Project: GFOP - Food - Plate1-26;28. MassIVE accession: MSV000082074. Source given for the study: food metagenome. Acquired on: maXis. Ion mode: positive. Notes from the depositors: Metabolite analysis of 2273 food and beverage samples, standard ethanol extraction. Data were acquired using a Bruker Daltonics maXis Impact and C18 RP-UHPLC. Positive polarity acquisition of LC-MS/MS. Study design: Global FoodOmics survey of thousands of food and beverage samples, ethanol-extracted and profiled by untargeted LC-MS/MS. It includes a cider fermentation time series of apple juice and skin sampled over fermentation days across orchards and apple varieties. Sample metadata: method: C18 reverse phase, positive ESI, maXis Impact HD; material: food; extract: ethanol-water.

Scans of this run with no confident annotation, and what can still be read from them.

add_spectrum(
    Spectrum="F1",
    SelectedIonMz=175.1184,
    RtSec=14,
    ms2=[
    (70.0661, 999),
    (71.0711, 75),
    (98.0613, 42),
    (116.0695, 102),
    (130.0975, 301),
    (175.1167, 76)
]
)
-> [M+H]+ of C6H14N4O2, probably Arginine, NC(N)=NCCCC(N)C(=O)O.

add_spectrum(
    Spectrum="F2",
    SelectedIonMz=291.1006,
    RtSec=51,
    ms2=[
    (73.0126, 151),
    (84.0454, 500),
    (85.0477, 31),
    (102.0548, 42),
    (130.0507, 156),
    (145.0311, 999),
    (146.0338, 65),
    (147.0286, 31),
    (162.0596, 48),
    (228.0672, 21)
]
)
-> Ion C11H19N2O5S+, likely [M+H]+ of C11H18N2O5S; structure open. This scan alone may not settle the call. Estimated probability 0.78.
Structure candidates for C11H18N2O5S [M+H]+, most likely first: CC=CSCC(NC(=O)CCC(N)C(=O)O)C(=O)O 46% | something else 54%
Peak formulas, by exact mass: 102.0548 C4H8NO2+ | 145.0311 C6H9O2S+

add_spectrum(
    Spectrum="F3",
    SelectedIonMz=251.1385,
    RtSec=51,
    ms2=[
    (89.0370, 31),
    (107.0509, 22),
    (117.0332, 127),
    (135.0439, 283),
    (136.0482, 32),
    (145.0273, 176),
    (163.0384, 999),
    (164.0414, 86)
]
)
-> [M+H]+ of C13H18N2O3, probably Caffeoyl putrescin, NCCCCNC(=O)C=Cc1ccc(O)c(O)c1. Estimated probability 0.88.
Structure candidates for C13H18N2O3 [M+H]+, most likely first: Caffeoyl putrescin, NCCCCNC(=O)C=Cc1ccc(O)c(O)c1 88% | something else 12%
Peak formulas, by exact mass: 117.0332 C8H5O+ | 135.0439 C8H7O2+ (*C=Cc1ccc(O)c(O)c1) | 163.0384 C9H7O3+ caffeoyl acylium

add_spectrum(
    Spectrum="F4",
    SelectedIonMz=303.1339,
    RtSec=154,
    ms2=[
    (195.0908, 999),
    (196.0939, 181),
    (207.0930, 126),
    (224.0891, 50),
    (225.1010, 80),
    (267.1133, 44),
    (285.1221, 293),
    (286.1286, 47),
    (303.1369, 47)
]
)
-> [M+H]+ of C16H18N2O4; best candidate, uncertain: Aspergillspin B, OCC(O)C(O)CC(O)c1nccc2c1[nH]c1ccccc12. Estimated probability 0.63.
Structure candidates for C16H18N2O4 [M+H]+, most likely first: Aspergillspin B, OCC(O)C(O)CC(O)c1nccc2c1[nH]c1ccccc12 63% | something else 37%
Peak formulas, by exact mass: 195.0908 C13H11N2+ | 225.1010 C14H13N2O+ | 267.1133 C16H15N2O2+ | 285.1221 C16H17N2O3+ | 303.1369 C16H19N2O4+ (precursor)

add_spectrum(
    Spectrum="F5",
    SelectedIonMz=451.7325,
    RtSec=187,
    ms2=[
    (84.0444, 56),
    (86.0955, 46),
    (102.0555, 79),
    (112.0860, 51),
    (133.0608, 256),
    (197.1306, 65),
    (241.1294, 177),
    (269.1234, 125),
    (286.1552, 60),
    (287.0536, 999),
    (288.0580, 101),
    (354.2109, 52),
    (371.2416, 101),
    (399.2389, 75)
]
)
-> Fragments with one fitting formula: 112.0860 C5H10N3+, 102.0555 C4H8NO2+, 84.0444 C4H6NO+.

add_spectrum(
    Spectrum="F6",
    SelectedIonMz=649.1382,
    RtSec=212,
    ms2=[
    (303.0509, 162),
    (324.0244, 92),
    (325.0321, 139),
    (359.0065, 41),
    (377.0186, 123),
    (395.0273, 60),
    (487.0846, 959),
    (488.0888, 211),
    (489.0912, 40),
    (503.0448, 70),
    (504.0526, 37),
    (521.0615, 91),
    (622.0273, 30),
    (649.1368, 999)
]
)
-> Tentatively q-Gal-glu, O=c1c(OC2OC(CO)C(O)C(O)C2O)c(-c2ccc(O)c(O)c2)oc2cc(OC3OC(CO)C(O)C(O)C3O)cc(O)c12 or a related isomer (C27H30O17, [M+Na]+). Estimated probability 0.52.
Structure candidates for C27H30O17 [M+Na]+, most likely first: q-Gal-glu, O=c1c(OC2OC(CO)C(O)C(O)C2O)c(-c2ccc(O)c(O)c2)oc2cc(OC3OC(CO)C(O)C(O)C3O)cc(O)c12 10% | something else 90%
Peak formulas, by exact mass: 303.0509 C15H11O7+ | 325.0321 C15H10NaO7+ | 487.0846 C21H20NaO12+ | 503.0448 C20H16NaO14+ | 649.1368 C27H30NaO17+ (precursor)

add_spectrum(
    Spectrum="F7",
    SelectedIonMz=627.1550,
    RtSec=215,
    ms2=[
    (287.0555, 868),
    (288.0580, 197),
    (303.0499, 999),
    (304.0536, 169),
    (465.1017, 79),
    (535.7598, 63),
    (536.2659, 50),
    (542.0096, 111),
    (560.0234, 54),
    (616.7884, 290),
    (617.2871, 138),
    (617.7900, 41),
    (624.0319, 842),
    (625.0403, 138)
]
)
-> Ion formula C27H31O17+; adduct and structure open. This scan alone may not settle the call.

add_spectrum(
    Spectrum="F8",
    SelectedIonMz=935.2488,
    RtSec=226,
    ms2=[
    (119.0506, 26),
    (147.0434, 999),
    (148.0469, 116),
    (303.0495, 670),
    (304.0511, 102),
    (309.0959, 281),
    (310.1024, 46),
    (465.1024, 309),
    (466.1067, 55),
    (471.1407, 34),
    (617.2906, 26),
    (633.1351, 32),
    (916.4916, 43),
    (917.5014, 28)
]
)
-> Ion C42H47O24+, likely [M+H]+ of C42H46O24; structure open. Estimated probability 0.90.
Structure candidates for C42H46O24 [M+H]+, most likely first: O=C(C=Cc1ccc(O)cc1)OCC1OC(OC2C(Oc3c(-c4ccc(O)c(O)c4)oc4cc(OC5OC(CO)C(O)C(O)C5O)cc(O)c4c3=O)OC(CO)C(O)C2O)C(O)C(O)C1O (in silico) 14% | O=C(C=Cc1ccc(O)cc1)OCC1OC(OC2C(OC3C(Oc4c(-c5ccc(O)c(O)c5)oc5cc(O)cc(O)c5c4=O)OC(CO)C(O)C3O)OC(CO)C(O)C2O)C(O)C(O)C1O 3% | something else 83%
Peak formulas, by exact mass: 147.0434 C9H7O2+ | 303.0495 C15H11O7+ | 309.0959 C15H17O7+ | 465.1024 C21H21O12+

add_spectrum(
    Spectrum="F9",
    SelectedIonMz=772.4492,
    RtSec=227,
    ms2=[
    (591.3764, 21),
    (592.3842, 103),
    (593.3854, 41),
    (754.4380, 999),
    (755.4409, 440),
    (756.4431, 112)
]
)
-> Ion C39H66NO14+, likely [M+H]+ of C39H65NO14; structure open. Estimated probability 0.77.
Peak formulas, by exact mass: 592.3842 C33H54NO8+ | 754.4380 C39H64NO13+

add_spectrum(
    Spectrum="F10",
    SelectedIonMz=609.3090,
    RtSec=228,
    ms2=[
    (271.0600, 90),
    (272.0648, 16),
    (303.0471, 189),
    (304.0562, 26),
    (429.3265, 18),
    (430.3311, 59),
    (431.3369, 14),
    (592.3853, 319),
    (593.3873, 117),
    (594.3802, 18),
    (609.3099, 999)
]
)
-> Ion formula C26H50NaO14+; adduct and structure open. This ion alone may not settle the call.

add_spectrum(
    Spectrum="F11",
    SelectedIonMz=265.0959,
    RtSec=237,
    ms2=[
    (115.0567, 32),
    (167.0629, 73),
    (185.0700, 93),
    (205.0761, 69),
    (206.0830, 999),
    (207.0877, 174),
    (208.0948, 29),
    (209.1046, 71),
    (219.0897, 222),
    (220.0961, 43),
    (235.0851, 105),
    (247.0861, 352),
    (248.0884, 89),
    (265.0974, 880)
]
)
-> [M+H]+ of C16H12N2O2, probably Perlolyrine, OCc1ccc(-c2nccc3c2[nH]c2ccccc23)o1. Estimated probability 0.74.
Structure candidates for C16H12N2O2 [M+H]+, most likely first: Perlolyrine, OCc1ccc(-c2nccc3c2[nH]c2ccccc23)o1 74% | something else 26%
Peak formulas, by exact mass: 185.0700 C11H9N2O+ | 205.0761 C14H9N2+ | 206.0830 C14H10N2+• | 235.0851 C15H11N2O+ | 247.0861 C16H11N2O+ | 265.0974 C16H13N2O2+ (precursor)

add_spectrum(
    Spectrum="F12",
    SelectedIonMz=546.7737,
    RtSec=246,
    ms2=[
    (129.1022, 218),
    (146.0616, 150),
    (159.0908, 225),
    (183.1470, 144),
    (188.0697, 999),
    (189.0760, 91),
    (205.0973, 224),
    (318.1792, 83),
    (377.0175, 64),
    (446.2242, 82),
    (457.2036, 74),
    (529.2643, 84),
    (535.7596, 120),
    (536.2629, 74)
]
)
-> Fragments with one fitting formula: 159.0908 C10H11N2+. Commonly read as 159.0908 (tryptophan immonium), though other structures fit.

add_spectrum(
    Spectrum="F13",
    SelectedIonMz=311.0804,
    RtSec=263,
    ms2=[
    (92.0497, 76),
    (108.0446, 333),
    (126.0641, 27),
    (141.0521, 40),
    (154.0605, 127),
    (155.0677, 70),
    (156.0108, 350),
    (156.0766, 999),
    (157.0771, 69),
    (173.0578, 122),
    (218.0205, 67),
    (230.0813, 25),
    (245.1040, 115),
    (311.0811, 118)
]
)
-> [M+H]+ of C12H14N4O4S, probably Sulfadimethoxine, COc1cc(NS(=O)(=O)c2ccc(N)cc2)nc(OC)n1. Estimated probability 0.79.
Structure candidates for C12H14N4O4S [M+H]+, most likely first: Sulfadimethoxine, COc1cc(NS(=O)(=O)c2ccc(N)cc2)nc(OC)n1 79% | sulphamoprine, COc1cc(OC)nc(NS(=O)(=O)c2ccc(N)cc2)n1 9% | Sulfadoxine, COc1ncnc(NS(=O)(=O)c2ccc(N)cc2)c1OC 5% | something else 7%
Peak formulas, by exact mass: 92.0497 C6H6N+ (*c1ccc(N)cc1) | 108.0446 C6H6NO+ | 154.0605 C6H8N3O2+ (*Nc1cc(OC)nc(OC)n1) | 156.0108 C6H6NO2S+ (*S(=O)(=O)c1ccc(N)cc1) | 156.0766 C6H10N3O2+ (*Nc1cc(OC)nc(OC)n1) | 173.0578 C9H7N3O+• | 245.1040 C12H13N4O2+ | 311.0811 C12H15N4O4S+ (precursor)

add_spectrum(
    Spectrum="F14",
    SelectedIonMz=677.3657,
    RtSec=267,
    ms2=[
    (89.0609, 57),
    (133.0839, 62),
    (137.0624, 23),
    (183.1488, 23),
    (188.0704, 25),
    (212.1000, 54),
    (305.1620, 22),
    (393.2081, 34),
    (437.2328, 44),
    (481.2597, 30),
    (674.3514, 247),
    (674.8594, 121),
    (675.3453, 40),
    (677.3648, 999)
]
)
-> Tentative composition C33H53N6O7S+. This scan alone may not settle the call.

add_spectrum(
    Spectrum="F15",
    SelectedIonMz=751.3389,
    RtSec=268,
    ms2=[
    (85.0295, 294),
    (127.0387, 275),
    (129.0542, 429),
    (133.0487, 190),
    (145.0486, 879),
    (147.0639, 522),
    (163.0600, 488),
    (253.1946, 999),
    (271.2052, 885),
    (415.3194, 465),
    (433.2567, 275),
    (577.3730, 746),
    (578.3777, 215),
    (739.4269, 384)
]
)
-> Formula candidates: C34H55O18+ 0.58. Top candidate: [M+H]+ of C34H54O18. Under C34H55O18+: fragments: 433.2567 C25H37O6+, 415.3194 C27H43O3+, 271.2052 C19H27O+, 253.1946 C19H25+, 163.0600 C6H11O5+, 147.0639 C6H11O4+, 145.0486 C6H9O4+, 133.0487 C5H9O4+, 129.0542 C6H9O3+, 127.0387 C6H7O3+.

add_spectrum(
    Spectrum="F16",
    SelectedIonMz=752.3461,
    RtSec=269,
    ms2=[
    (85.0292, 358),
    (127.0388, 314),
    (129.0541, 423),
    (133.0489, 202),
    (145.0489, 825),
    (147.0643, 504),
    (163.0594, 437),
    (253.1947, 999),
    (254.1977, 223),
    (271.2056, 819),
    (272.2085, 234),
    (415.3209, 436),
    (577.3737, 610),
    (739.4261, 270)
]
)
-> Fragments with one fitting formula: 85.0292 C4H5O2+.

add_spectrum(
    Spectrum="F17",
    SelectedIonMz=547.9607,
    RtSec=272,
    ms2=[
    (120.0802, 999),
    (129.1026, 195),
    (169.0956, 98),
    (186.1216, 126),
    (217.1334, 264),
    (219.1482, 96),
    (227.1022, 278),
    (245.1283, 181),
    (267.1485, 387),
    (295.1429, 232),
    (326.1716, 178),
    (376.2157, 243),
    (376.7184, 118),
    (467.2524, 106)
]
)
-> Fragments with one fitting formula: 129.1026 C6H13N2O+, 120.0802 C8H10N+. Commonly read as 120.0802 (phenylalanine immonium), though other structures fit.

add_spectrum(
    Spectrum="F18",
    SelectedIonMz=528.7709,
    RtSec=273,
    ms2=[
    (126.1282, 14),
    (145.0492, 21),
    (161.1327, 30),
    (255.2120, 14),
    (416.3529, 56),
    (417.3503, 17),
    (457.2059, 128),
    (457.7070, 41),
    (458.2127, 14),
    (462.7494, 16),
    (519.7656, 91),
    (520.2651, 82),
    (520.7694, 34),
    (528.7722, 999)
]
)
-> Fragments with one fitting formula: 161.1327 C12H17+, 126.1282 C8H16N+.

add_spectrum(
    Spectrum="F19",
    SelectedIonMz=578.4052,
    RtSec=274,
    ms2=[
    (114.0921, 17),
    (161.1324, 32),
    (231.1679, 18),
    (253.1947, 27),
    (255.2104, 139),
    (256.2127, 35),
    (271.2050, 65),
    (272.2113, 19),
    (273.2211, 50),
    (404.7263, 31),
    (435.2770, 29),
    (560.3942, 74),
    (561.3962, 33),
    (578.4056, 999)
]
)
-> Tentatively CC1CCC2(NC1)OC1CC3C4CCC5CC(OC6OC(CO)C(O)C(O)C6O)CCC5(C)C4CCC3(C)C1C2C or a related isomer (C33H55NO7, [M+H]+). Estimated probability 0.50.
Structure candidates for C33H55NO7 [M+H]+, most likely first: CC1CCC2(NC1)OC1CC3C4CCC5CC(OC6OC(CO)C(O)C(O)C6O)CCC5(C)C4CCC3(C)C1C2C 40% | Capsicastrine, CC1CCC(C(C)C2C(O)CC3C4CC=C5CC(OC6OC(CO)C(O)C(O)C6O)CCC5(C)C4CCC32C)NC1 9% | something else 51%
Peak formulas, by exact mass: 114.0921 C6H12NO+ | 161.1324 C12H17+ | 253.1947 C19H25+ | 255.2104 C19H27+ | 271.2050 C19H27O+ | 273.2211 C19H29O+ | 560.3942 C33H54NO6+ | 578.4056 C33H56NO7+ (precursor)

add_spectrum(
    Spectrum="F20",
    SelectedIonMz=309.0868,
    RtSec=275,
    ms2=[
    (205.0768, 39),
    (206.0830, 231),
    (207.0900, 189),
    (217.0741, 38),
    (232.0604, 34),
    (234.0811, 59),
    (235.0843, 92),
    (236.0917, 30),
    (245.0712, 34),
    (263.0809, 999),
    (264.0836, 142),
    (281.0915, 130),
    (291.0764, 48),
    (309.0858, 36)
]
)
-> [M+H]+ of C17H12N2O4, probably Flazin, O=C(O)c1cc2c([nH]c3ccccc32)c(-c2ccc(CO)o2)n1. Estimated probability 0.81.
Structure candidates for C17H12N2O4 [M+H]+, most likely first: Flazin, O=C(O)c1cc2c([nH]c3ccccc32)c(-c2ccc(CO)o2)n1 81% | something else 19%
Peak formulas, by exact mass: 206.0830 C14H10N2+• | 263.0809 C16H11N2O2+ | 281.0915 C16H13N2O3+ | 291.0764 C17H11N2O3+ | 309.0858 C17H13N2O4+ (precursor)

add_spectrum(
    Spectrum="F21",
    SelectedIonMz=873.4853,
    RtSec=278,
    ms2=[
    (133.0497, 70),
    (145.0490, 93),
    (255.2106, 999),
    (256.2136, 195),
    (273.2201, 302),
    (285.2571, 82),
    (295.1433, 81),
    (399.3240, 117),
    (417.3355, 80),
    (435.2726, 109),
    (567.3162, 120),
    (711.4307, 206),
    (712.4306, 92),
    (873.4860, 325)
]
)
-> Ion C44H73O17+, likely [M+H]+ of C44H72O17; structure open. Estimated probability 0.85.
Structure candidates for C44H72O17 [M+H]+, most likely first: CC1=C(CCC(C)COC2OC(CO)C(O)C(O)C2O)OC2CC3C4CCC5CC(OC6OC(COC7OCC(O)C(O)C7O)C(O)C(O)C6O)CCC5(C)C4CCC3(C)C12 11% | CC1CCC2(OC1)OC1CC3C4CCC5CC(OC6OC(COC7OCC(O)C(O)C7O)C(OC7OC(CO)C(O)C(O)C7O)C(O)C6O)CCC5(C)C4CCC3(C)C1C2C 5% | Capsicoside C2, CC1CCC2(OC1)OC1CC3C4CCC5CC(OC6OC(CO)C(OC7OC(CO)C(O)C(OC8OCC(O)C(O)C8O)C7O)C(O)C6O)CCC5(C)C4CCC3(C)C1C2C 3% | CC1CCC2(OC1)OC1CC3C4CCC5CC(OC6OC(CO)C(O)C(OC7OCC(O)C(O)C7O)C6OC6OC(CO)C(O)C(O)C6O)CCC5(C)C4CCC3(C)C1C2C 3% | something else 78%
Peak formulas, by exact mass: 133.0497 C5H9O4+ | 145.0490 C6H9O4+ | 255.2106 C19H27+ | 273.2201 C19H29O+ | 285.2571 C21H33+ | 399.3240 C27H43O2+ | 417.3355 C27H45O3+ | 435.2726 C25H39O6+ | 567.3162 C30H47O10+ | 711.4307 C38H63O12+ | 873.4860 C44H73O17+ (precursor)

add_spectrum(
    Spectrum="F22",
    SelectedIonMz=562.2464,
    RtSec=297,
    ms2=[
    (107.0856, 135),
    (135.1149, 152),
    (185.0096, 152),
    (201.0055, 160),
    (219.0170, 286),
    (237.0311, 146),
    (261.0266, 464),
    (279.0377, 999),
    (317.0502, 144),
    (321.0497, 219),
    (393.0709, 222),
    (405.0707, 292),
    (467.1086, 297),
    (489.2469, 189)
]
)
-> Fragments with one fitting formula: 107.0856 C8H11+.

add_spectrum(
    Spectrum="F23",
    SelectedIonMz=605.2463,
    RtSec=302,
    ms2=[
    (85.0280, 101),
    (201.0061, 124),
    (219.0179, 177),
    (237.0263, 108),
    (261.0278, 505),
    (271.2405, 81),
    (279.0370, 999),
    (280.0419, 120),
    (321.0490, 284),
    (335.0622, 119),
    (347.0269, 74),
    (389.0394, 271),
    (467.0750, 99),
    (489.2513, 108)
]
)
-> Fragments with one fitting formula: 85.0280 C4H5O2+.

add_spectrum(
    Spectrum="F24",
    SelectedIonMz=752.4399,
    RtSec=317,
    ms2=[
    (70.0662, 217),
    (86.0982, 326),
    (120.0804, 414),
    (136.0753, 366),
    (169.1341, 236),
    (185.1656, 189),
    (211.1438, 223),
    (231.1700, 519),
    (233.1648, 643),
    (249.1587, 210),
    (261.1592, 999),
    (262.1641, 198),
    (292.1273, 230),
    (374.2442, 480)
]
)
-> Fragments with one fitting formula: 169.1341 C9H17N2O+, 120.0804 C8H10N+. Commonly read as 120.0804 (phenylalanine immonium), though other structures fit.

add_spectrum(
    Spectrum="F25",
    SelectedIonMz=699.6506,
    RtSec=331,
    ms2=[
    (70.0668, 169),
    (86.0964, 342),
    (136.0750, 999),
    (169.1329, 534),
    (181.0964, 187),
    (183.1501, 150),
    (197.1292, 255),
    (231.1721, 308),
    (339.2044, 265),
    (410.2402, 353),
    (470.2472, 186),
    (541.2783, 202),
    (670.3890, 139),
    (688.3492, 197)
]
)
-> Fragments with one fitting formula: 86.0964 C5H12N+. Commonly read as 86.0964 (leucine or isoleucine immonium), though other structures fit.

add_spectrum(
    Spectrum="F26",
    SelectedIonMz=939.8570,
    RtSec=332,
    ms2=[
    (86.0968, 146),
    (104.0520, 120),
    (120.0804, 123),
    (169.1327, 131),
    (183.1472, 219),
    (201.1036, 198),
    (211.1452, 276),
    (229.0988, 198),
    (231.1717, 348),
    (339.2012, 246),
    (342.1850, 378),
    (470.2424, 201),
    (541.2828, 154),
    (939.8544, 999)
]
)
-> Fragments with one fitting formula: 120.0804 C8H10N+, 86.0968 C5H12N+. Commonly read as 120.0804 (phenylalanine immonium), 86.0968 (leucine or isoleucine immonium), though other structures fit.

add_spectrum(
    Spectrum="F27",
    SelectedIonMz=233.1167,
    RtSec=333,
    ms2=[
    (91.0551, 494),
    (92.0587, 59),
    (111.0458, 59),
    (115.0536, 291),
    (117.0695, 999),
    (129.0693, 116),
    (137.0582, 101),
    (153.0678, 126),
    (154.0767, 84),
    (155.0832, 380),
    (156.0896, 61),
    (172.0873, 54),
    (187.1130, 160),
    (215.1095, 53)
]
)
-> Ion formula C14H17O3+; adduct and structure open. This scan alone may not settle the call. Estimated probability 0.93.
Peak formulas, by exact mass: 115.0536 C9H7+ | 117.0695 C9H9+ | 129.0693 C10H9+

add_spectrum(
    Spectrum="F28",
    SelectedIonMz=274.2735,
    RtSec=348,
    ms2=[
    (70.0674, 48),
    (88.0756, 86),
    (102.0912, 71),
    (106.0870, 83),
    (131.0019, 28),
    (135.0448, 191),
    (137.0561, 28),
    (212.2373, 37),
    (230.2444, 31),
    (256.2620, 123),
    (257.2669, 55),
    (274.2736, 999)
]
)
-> Ion formula C16H36NO2+; adduct and structure open. Estimated probability 1.00.
Peak formulas, by exact mass: 212.2373 C14H30N+ | 256.2620 C16H34NO+ | 274.2736 C16H36NO2+ (precursor)

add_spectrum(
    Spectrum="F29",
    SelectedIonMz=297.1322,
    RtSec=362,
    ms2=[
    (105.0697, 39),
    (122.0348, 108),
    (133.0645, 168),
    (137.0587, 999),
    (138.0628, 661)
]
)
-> Ion C15H21O6+, likely [M+H]+ of C15H20O6; structure open. This scan alone may not settle the call. Estimated probability 0.81.
Peak formulas, by exact mass: 133.0645 C9H9O+ | 137.0587 C8H9O2+
